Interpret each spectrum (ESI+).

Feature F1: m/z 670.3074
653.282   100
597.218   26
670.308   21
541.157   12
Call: Neutral losses: NH3 to 653.282. Candidate ion formulas, none certain: C32H48NO14+ (score 0.52, explains 81%). Top candidate: [M+NH4]+ of C32H44O14. Under C32H48NO14+: fragment formulas: 653.282 C32H45O14+, 597.218 C28H37O14+, 541.157 C24H29O14+. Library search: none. RT = 223 s

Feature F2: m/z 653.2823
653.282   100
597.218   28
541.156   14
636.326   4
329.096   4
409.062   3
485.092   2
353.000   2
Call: Neutral losses: C4H8 to 597.218. Candidate ion formulas, none certain: C36H40F3N2O6+ (score 0.73, explains 90%); C32H45O14+ (score 0.26, explains 85%). Top candidate: [M+H]+ of C36H39F3N2O6. Under C36H40F3N2O6+: main product ions: 597.218 C32H32F3N2O6+, 541.156 C28H24F3N2O6+, 485.092 C24H16F3N2O6+. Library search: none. RT = 221 s

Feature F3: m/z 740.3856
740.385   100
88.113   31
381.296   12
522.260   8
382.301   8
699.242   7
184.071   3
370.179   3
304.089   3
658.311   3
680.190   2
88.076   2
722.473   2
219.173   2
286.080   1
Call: Fragments with one fitting formula: 88.113 C5H14N+, 88.076 C4H10NO+. No confident formula. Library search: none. RT = 223 s

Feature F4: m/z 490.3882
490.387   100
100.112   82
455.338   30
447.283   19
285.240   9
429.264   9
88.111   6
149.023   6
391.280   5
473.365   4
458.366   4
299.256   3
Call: C30H52NO4+; most likely C30H51NO4 as [M+H]+. No structure assigned. RT = 178 s.
Assigned peaks: m/z 490.387 C30H52NO4+ precursor | m/z 473.365 C30H49O4+ | m/z 299.256 C18H35O3+ | m/z 285.240 C17H33O3+ | m/z 149.023 C8H5O3+ | m/z 100.112 C6H14N+ | m/z 88.111 C5H14N+

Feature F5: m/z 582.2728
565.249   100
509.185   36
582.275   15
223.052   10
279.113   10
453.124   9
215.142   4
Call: Tentative composition C29H46NO7P2+. RT = 208 s.
Assigned peaks: m/z 582.275 C29H46NO7P2+ precursor | m/z 565.249 C29H43O7P2+ | m/z 509.185 C25H35O7P2+ | m/z 453.124 C21H27O7P2+ | m/z 223.052 C11H12O3P+ | m/z 215.142 C15H19O+

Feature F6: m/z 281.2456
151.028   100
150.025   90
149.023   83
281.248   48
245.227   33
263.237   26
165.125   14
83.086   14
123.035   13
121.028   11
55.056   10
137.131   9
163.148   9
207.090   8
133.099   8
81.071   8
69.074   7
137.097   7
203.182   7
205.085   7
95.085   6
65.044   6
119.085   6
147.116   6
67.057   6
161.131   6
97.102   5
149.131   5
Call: Tentative composition C18H33O2+. This scan alone may not settle the call. Much of the strong signal is not assigned to this ion. RT = 173 s

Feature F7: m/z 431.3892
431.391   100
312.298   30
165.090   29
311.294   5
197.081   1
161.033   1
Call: Composition C29H51O2+; not identified further. This scan alone may not settle the call. RT = 191 s

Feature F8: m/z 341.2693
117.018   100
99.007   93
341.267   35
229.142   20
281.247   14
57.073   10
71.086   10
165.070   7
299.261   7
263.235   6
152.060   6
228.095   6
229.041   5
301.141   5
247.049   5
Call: [M+H]+ of C20H36O4, probably Bis(2-ethylhexyl), CCCCC(CC)COC(=O)C=CC(=O)OCC(CC)CCCC. Likely class: Fatty Acyls. RT = 209 s.
Possible structures for C20H36O4 [M+H]+ (probability): Bis(2-ethylhexyl), CCCCC(CC)COC(=O)C=CC(=O)OCC(CC)CCCC (77%) | something else (23%)
Assigned peaks: m/z 341.267 C20H37O4+ precursor | m/z 281.247 C18H33O2+ | m/z 117.018 C4H5O4+ | m/z 99.007 C4H3O3+ | m/z 71.086 C5H11+

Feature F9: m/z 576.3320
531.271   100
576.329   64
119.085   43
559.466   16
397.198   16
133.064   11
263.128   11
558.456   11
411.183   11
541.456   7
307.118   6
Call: Neutral losses: C2H7N to 531.271. Fragments with one fitting formula: 119.085 C9H11+. No confident formula. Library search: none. RT = 210 s

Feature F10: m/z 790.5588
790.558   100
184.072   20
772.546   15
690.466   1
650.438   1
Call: Tentative composition C42H81NO10P+. Likely class: Glycerophospholipids. RT = 216 s.
Assigned peaks: m/z 790.558 C42H81NO10P+ precursor | m/z 772.546 C42H79NO9P+ | m/z 690.466 C36H69NO9P+ | m/z 650.438 C33H65NO9P+ | m/z 184.072 C5H15NO4P+

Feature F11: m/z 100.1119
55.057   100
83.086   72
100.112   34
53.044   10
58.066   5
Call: Composition C6H14N+; not identified further. This scan alone may not settle the call. Much of the strong signal is not assigned to this ion. RT = 211 s

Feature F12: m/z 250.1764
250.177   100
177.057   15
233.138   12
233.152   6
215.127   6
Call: Tentative composition C13H25NNaO2+. Another ion of the same compound would help confirm this. RT = 185 s

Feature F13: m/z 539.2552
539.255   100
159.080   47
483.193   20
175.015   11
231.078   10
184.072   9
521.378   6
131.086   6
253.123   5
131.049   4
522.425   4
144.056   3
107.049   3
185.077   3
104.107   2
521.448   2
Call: Neutral losses: C4H8 to 483.193. Fragments with one fitting formula: 131.086 C10H11+, 107.049 C7H7O+. No confident formula. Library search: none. RT = 177 s

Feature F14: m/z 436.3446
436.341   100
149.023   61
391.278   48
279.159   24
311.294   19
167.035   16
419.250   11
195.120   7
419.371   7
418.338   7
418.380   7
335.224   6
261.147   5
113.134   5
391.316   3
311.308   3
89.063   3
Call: C26H46NO4+; most likely C26H42O4 as [M+NH4]+. No structure assigned. Likely class: Benzene and substituted derivatives. This scan alone may not settle the call. RT = 176 s.
Assigned peaks: m/z 436.341 C26H46NO4+ precursor | m/z 311.294 C20H39O2+ | m/z 279.159 C16H23O4+ | m/z 167.035 C8H7O4+ | m/z 149.023 C8H5O3+

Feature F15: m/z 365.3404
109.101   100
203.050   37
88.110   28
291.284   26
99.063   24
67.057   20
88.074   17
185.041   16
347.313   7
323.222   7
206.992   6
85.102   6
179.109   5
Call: Tentative composition C24H45O2+. Another ion of the same compound would help confirm this. RT = 217 s

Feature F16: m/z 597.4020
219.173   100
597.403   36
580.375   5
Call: Candidate ion formulas, none certain: C34H53N4O5+ (score 0.37, explains 100%). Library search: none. RT = 189 s

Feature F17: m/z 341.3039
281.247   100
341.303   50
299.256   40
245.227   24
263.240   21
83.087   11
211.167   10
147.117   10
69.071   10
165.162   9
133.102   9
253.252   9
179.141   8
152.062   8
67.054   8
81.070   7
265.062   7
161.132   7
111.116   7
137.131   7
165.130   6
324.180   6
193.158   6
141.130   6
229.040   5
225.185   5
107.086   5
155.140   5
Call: C21H41O3+; most likely C21H40O3 as [M+H]+. No structure assigned. RT = 167 s.
Assigned peaks: m/z 341.303 C21H41O3+ precursor | m/z 299.256 C18H35O3+ | m/z 281.247 C18H33O2+ | m/z 253.252 C17H33O+ | m/z 245.227 C18H29+ | m/z 225.185 C14H25O2+ | m/z 161.132 C12H17+ | m/z 147.117 C11H15+ | m/z 137.131 C10H17+ | m/z 133.102 C10H13+ | m/z 111.116 C8H15+ | m/z 107.086 C8H11+ | m/z 81.070 C6H9+ | m/z 69.071 C5H9+ | m/z 67.054 C5H7+

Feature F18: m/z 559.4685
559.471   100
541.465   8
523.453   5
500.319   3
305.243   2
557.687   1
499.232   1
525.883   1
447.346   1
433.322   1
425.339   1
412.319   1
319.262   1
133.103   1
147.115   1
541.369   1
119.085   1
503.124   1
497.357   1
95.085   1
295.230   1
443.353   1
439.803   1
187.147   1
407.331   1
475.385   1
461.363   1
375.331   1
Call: Tentative composition C36H63O4+. This scan alone may not settle the call. RT = 179 s

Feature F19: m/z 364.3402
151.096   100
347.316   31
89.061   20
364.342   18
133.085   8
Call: Likely 2-[2-(2-tetradecoxyethoxy)ethoxy]ethanol, CCCCCCCCCCCCCCOCCOCCOCCO or a close isomer (C20H42O4, [M+NH4]+). Likely class: Organooxygen compounds. RT = 165 s.
Possible structures for C20H42O4 [M+NH4]+ (probability): 2-[2-(2-tetradecoxyethoxy)ethoxy]ethanol, CCCCCCCCCCCCCCOCCOCCOCCO (72%) | something else (28%)
Assigned peaks: m/z 364.342 C20H46NO4+ precursor | m/z 347.316 C20H43O4+ | m/z 151.096 C6H15O4+

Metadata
Preparation in this study: Serum lipid extraction.
Study design: Serum lipidomics of patients with secondary progressive multiple sclerosis (SPMS) compared with benign multiple sclerosis (BMS). The aim is to find lipid biomarkers that distinguish SPMS from BMS. Pooled plasma, lipid standards and experiment pool runs serve as controls.
Run type: pooled QC
Method: LC-QTOF positive mode
Study: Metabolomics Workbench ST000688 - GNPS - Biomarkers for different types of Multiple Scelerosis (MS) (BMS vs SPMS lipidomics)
